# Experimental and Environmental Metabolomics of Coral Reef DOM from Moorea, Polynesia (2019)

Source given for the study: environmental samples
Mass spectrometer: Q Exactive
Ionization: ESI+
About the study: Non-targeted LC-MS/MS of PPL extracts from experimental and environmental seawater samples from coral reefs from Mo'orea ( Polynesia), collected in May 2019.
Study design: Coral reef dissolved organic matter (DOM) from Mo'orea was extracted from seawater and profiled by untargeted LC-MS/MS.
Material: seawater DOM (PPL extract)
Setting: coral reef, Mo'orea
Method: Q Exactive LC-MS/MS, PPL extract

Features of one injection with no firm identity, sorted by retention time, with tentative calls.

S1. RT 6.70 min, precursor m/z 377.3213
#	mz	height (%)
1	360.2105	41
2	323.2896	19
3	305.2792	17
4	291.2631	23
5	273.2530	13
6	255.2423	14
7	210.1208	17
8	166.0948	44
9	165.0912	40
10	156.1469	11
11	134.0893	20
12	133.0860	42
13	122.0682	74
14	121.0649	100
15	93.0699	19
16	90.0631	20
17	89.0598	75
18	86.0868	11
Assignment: Losses from the precursor: 3 H2O to 323.2896. Low-mass fragments fit 165.0912 C10H13O2+, 133.0860 C6H13O3+, 121.0649 C8H9O+, 93.0699 C7H9+, 89.0598 C4H9O2+. Possible markers: 133.0860 (polyethylene glycol unit), 89.0598 (polyethylene glycol unit). No formula scored well. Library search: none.

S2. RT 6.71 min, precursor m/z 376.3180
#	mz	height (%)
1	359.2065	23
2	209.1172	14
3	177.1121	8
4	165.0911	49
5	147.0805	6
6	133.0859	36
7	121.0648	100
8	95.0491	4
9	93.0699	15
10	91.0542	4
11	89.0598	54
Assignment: Low-mass fragments fit 133.0859 C6H13O3+, 121.0648 C8H9O+, 93.0699 C7H9+, 89.0598 C4H9O2+. Possible markers: 133.0859 (polyethylene glycol unit), 89.0598 (polyethylene glycol unit). No formula scored well. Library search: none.

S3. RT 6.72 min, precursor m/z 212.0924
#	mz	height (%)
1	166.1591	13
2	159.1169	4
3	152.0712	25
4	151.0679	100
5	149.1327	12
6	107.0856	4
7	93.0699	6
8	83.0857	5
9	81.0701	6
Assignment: Tentative composition C10H14NO4+. Possibly formed in the source. Some main peaks are unassigned, so the spectrum may be mixed.
